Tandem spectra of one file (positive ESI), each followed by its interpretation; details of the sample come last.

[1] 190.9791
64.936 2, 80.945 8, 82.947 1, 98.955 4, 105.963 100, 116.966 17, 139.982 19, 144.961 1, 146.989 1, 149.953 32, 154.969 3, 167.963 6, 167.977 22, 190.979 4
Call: Likely inorganic or metal-containing ion. (p = 0.80). tR 145 s.

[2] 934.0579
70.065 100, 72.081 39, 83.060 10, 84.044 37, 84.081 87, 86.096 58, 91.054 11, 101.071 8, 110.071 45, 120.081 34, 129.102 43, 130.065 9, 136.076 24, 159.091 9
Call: Small ions: 159.091 C10H11N2+, 136.076 C8H10NO+, 130.065 C9H8N+, 129.102 C6H13N2O+, 120.081 C8H10N+, 110.071 C5H8N3+, 101.071 C4H9N2O+, 91.054 C7H7+, 86.096 C5H12N+, 84.081 C5H10N+, 84.044 C4H6NO+, 83.060 C4H7N2+, 72.081 C4H10N+, 70.065 C4H8N+. tR 148 s.

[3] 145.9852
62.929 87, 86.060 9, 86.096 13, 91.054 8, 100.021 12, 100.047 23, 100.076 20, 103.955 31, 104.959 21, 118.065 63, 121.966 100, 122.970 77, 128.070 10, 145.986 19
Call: Likely inorganic or metal-containing ion. (p = 0.80). tR 150 s.

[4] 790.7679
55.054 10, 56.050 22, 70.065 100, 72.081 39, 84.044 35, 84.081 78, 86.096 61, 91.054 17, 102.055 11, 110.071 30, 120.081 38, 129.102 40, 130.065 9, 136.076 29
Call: Small ions: 136.076 C8H10NO+, 130.065 C9H8N+, 129.102 C6H13N2O+, 120.081 C8H10N+, 110.071 C5H8N3+, 102.055 C4H8NO2+, 91.054 C7H7+, 86.096 C5H12N+, 84.081 C5H10N+, 84.044 C4H6NO+, 72.081 C4H10N+, 70.065 C4H8N+, 56.050 C3H6N+, 55.054 C4H7+. tR 152 s.

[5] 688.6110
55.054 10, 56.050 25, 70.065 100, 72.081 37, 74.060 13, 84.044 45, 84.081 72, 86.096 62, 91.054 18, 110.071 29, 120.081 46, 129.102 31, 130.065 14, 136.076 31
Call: Small ions: 136.076 C8H10NO+, 130.065 C9H8N+, 129.102 C6H13N2O+, 120.081 C8H10N+, 110.071 C5H8N3+, 91.054 C7H7+, 86.096 C5H12N+, 84.081 C5H10N+, 84.044 C4H6NO+, 74.060 C3H8NO+, 72.081 C4H10N+, 70.065 C4H8N+, 56.050 C3H6N+, 55.054 C4H7+. tR 154 s.

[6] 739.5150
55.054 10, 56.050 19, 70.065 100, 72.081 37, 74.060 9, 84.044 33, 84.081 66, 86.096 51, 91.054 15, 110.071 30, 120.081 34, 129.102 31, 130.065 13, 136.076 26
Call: Small ions: 136.076 C8H10NO+, 130.065 C9H8N+, 129.102 C6H13N2O+, 120.081 C8H10N+, 110.071 C5H8N3+, 91.054 C7H7+, 86.096 C5H12N+, 84.081 C5H10N+, 84.044 C4H6NO+, 74.060 C3H8NO+, 72.081 C4H10N+, 70.065 C4H8N+, 56.050 C3H6N+, 55.054 C4H7+. Formula candidates: C46H67N4O4+ (97% of fragment height). tR 155 s.

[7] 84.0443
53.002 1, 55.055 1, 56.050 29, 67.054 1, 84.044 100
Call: C4H6NO+; most likely C4H5NO as [M+H]+. No structure assigned. (p = 0.80). tR 156 s.
Peak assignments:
- 56.050: C3H6N+ loss of CO
- 84.044: C4H6NO+ precursor

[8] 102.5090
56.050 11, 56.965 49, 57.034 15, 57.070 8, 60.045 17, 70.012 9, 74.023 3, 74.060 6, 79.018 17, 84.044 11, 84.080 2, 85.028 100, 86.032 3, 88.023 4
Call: Unknown. tR 159 s.

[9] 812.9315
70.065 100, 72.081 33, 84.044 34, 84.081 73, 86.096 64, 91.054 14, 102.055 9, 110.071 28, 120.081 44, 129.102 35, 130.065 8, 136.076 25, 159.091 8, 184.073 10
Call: Small ions: 159.091 C10H11N2+, 136.076 C8H10NO+, 130.065 C9H8N+, 129.102 C6H13N2O+, 120.081 C8H10N+, 110.071 C5H8N3+, 102.055 C4H8NO2+, 91.054 C7H7+, 86.096 C5H12N+, 84.081 C5H10N+, 84.044 C4H6NO+, 72.081 C4H10N+, 70.065 C4H8N+. tR 161 s.

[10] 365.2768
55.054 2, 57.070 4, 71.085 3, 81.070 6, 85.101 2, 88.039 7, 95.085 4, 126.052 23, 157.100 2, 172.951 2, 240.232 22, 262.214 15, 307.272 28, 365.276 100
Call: [M+Na]+ of C19H38N2O3; probably Lauramidopropyl betaine, CCCCCCCCCCCC(=O)NCCC[N+](C)(C)CC(=O)[O-] or a near isomer. Likely class: Carboxylic acids and derivatives. (p = 0.89). tR 162 s.
Peak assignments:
- 55.054: C4H7+
- 57.070: C4H9+
- 71.085: C5H11+
- 81.070: C6H9+
- 85.101: C6H13+
- 88.039: C3H6NO2+
- 95.085: C7H11+
- 126.052: C4H9NNaO2+
- 157.100: C12H13+
- 240.232: C15H30NO+
- 262.214: C15H29NNaO+
- 307.272: C17H36N2NaO+ loss of C2H2O2
- 365.276: C19H38N2NaO3+ precursor
Candidates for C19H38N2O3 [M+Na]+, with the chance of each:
- 0.89 Lauramidopropyl betaine, CCCCCCCCCCCC(=O)NCCC[N+](C)(C)CC(=O)[O-]
- 0.11 none of these

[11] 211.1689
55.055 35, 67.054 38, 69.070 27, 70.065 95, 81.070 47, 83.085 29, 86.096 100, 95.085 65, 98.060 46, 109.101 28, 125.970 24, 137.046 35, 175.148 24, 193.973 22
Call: Losses from the precursor: 2 H2O to 175.148. Small ions: 109.101 C8H13+, 95.085 C7H11+, 83.085 C6H11+, 81.070 C6H9+, 69.070 C5H9+, 67.054 C5H7+, 55.055 C4H7+. tR 163 s.

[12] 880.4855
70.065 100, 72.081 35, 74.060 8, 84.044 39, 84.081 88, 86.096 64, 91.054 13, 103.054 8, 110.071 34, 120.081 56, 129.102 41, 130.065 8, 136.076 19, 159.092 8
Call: Small ions: 159.092 C10H11N2+, 136.076 C8H10NO+, 130.065 C9H8N+, 129.102 C6H13N2O+, 120.081 C8H10N+, 110.071 C5H8N3+, 103.054 C8H7+, 91.054 C7H7+, 86.096 C5H12N+, 84.081 C5H10N+, 84.044 C4H6NO+, 74.060 C3H8NO+, 72.081 C4H10N+, 70.065 C4H8N+. tR 163 s.

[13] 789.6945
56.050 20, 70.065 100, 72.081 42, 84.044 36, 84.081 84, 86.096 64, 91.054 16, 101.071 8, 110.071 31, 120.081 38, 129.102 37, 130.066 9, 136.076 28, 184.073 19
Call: Small ions: 136.076 C8H10NO+, 129.102 C6H13N2O+, 120.081 C8H10N+, 110.071 C5H8N3+, 101.071 C4H9N2O+, 91.054 C7H7+, 86.096 C5H12N+, 84.081 C5H10N+, 84.044 C4H6NO+, 72.081 C4H10N+, 70.065 C4H8N+, 56.050 C3H6N+. tR 164 s.

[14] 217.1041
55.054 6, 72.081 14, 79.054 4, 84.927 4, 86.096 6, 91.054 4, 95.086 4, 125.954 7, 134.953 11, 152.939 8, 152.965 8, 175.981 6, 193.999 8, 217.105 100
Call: Small ions: 91.054 C7H7+, 86.096 C5H12N+, 79.054 C6H7+, 72.081 C4H10N+, 55.054 C4H7+. tR 165 s.

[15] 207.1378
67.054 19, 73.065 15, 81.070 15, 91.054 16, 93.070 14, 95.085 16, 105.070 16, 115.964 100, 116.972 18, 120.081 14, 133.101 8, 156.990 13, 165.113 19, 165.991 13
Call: Small ions: 133.101 C10H13+, 105.070 C8H9+, 95.085 C7H11+, 93.070 C7H9+, 91.054 C7H7+, 81.070 C6H9+, 73.065 C4H9O+, 67.054 C5H7+. tR 166 s.

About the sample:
Instrument: Q Exactive
Study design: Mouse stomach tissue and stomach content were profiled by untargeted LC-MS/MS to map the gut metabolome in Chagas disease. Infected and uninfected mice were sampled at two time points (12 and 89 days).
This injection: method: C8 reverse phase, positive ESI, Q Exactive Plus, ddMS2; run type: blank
Data set: Mice GIMap Stomach Positive
